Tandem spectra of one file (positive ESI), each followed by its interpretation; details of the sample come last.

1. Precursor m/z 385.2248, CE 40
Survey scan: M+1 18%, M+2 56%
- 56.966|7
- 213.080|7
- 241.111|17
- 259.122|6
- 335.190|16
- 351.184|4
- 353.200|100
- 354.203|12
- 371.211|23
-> Mass differences fit CH4O to 353.200. Tentative formulas, best first: C20H34ClN2O3+ 0.27. Observed at 415 s.

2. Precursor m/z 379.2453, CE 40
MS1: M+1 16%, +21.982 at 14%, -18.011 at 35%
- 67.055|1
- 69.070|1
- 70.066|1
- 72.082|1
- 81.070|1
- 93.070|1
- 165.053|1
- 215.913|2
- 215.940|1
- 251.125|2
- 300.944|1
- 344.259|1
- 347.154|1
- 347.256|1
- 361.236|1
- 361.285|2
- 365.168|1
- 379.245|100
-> Mass differences fit H2O to 361.236. Fragments with one fitting formula: 93.070 C7H9+, 81.070 C6H9+, 72.082 C4H10N+, 70.066 C4H8N+, 69.070 C5H9+, 67.055 C5H7+. Observed at 415 s.

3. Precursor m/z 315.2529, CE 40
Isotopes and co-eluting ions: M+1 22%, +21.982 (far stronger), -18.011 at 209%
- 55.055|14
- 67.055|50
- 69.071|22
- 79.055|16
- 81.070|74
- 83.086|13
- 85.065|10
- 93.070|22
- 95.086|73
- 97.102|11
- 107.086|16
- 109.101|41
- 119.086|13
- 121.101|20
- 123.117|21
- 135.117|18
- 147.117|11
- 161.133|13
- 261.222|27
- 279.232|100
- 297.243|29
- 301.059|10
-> Mass differences fit H2O to 297.243, 2 H2O to 279.232, 3 H2O to 261.222. Tentatively the lipid FA 18:1;O2 (C18H34O4, [M+H]+). Observed at 416 s.

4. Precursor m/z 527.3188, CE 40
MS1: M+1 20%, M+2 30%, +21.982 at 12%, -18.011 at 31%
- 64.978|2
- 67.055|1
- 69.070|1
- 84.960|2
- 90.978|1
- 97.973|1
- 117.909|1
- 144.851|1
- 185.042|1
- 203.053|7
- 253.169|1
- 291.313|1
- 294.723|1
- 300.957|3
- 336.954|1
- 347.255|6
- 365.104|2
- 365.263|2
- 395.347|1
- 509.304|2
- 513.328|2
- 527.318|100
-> Mass differences fit C6H12O6 to 347.255. Fragments with one fitting formula: 69.070 C5H9+, 67.055 C5H7+. Observed at 416 s.

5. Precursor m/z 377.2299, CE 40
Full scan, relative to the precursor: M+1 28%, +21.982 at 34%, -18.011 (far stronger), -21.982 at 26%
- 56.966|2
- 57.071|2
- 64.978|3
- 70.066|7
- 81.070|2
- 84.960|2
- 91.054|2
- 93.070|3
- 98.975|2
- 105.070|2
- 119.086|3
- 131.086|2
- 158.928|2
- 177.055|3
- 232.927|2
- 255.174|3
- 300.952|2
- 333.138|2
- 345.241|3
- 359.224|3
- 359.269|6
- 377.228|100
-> Fragments with one fitting formula: 131.086 C10H11+, 119.086 C9H11+, 105.070 C8H9+, 93.070 C7H9+, 91.054 C7H7+, 81.070 C6H9+, 70.066 C4H8N+, 57.071 C4H9+. Observed at 416 s.

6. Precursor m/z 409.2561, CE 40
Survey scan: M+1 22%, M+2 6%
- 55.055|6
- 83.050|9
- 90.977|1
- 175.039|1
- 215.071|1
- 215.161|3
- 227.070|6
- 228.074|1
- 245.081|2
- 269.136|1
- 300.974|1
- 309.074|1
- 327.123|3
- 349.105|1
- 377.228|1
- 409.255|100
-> Best ion formula, uncertain: C21H38NaO6+. Another ion of the same compound would help confirm this. Observed at 416 s.

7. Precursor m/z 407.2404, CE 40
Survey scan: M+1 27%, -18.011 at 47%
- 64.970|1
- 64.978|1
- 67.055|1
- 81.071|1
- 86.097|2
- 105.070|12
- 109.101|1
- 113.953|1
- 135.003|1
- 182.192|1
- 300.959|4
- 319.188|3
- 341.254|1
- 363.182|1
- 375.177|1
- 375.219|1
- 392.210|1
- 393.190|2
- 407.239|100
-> Fragments with one fitting formula: 109.101 C8H13+, 105.070 C8H9+, 86.097 C5H12N+, 81.071 C6H9+, 67.055 C5H7+. Observed at 416 s.

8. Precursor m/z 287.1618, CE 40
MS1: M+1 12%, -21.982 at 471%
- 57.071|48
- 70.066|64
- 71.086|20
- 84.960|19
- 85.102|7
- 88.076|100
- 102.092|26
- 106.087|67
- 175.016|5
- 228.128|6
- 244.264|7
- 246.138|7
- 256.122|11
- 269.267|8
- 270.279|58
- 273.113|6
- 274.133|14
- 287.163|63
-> Fragments with one fitting formula: 106.087 C4H12NO2+, 102.092 C5H12NO+, 88.076 C4H10NO+, 85.102 C6H13+, 71.086 C5H11+, 70.066 C4H8N+, 57.071 C4H9+. Observed at 416 s.

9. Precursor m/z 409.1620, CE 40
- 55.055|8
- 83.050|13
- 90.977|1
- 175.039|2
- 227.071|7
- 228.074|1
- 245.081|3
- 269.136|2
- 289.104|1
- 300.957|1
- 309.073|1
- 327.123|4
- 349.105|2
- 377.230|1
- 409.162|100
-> Assigned ions: 227.071 C14H11O3+, 83.050 C5H7O+, 55.055 C4H7+. C22H26NaO6+; most likely C22H26O6 as [M+Na]+. No structure assigned. The spectrum may be mixed. Observed at 417 s.
Possible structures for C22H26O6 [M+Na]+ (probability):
11% CC=C(C)C(=O)OC1C(OC(C)C)c2c(ccc3ccc(=O)oc23)OC1(C)C (in silico)
89% none of these

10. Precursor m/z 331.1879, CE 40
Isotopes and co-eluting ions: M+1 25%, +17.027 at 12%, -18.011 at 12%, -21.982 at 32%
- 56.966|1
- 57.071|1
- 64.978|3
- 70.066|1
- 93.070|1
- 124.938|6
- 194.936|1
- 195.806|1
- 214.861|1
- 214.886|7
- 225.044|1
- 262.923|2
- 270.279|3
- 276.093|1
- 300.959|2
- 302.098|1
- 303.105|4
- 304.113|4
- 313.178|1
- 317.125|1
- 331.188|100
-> Mass differences fit H2O to 313.178. Fragments with one fitting formula: 93.070 C7H9+, 70.066 C4H8N+, 57.071 C4H9+. Observed at 417 s.

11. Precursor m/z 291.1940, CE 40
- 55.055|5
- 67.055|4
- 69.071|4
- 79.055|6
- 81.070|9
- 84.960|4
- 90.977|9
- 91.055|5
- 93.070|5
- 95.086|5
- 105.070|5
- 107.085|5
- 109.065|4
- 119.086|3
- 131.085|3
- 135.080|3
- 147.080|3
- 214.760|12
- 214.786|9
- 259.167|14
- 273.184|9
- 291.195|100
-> Mass differences fit H2O to 273.184. Peaks explained: 81.070 C6H9+, 79.055 C6H7+. Best ion formula, uncertain: C18H27O3+. The spectrum may be mixed. Observed at 417 s.

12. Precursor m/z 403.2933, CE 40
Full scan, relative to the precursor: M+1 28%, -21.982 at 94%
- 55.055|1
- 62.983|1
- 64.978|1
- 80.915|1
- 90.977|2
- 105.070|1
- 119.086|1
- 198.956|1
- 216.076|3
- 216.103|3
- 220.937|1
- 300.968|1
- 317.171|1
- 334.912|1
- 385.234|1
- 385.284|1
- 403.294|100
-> Mass differences fit H2O to 385.284. Fragments with one fitting formula: 119.086 C9H11+, 105.070 C8H9+, 55.055 C4H7+. Observed at 418 s.

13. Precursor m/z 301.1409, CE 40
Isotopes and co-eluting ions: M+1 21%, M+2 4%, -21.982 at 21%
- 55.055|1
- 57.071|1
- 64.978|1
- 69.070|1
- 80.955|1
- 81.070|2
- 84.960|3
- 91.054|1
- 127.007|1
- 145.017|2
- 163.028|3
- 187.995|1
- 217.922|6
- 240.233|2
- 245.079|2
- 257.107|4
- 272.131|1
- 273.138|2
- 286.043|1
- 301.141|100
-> Mass differences fit C4H8 to 245.079. Best ion formula, uncertain: C16H22NaO4+. This scan alone may not settle the call. Observed at 418 s.

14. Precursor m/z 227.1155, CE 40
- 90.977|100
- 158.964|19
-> Composition C12H16N2NaO+; not identified further. Another ion of the same compound would help confirm this. Some main peaks are unassigned, so the spectrum may be mixed. The spectrum may be mixed. Observed at 418 s.

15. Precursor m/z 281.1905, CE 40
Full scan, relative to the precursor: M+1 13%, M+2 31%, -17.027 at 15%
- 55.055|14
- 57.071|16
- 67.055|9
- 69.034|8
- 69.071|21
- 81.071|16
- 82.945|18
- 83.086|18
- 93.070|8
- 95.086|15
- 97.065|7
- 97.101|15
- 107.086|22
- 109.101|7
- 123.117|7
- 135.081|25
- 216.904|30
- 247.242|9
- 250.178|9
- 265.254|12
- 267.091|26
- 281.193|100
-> Fragments with one fitting formula: 135.081 C9H11O+, 107.086 C8H11+, 97.101 C7H13+, 95.086 C7H11+, 83.086 C6H11+, 81.071 C6H9+, 69.071 C5H9+, 57.071 C4H9+. Observed at 418 s.

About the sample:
Species: Triticum aestivum
Acquired on: Thermo Q Exactive HF-X Orbitrap
Sample metadata: strain: Zhoumai 22; method: positive polarity, C18; extract: 80% methanol; material: grain; cultivar: ZM22; sample source: wheat grains
Title: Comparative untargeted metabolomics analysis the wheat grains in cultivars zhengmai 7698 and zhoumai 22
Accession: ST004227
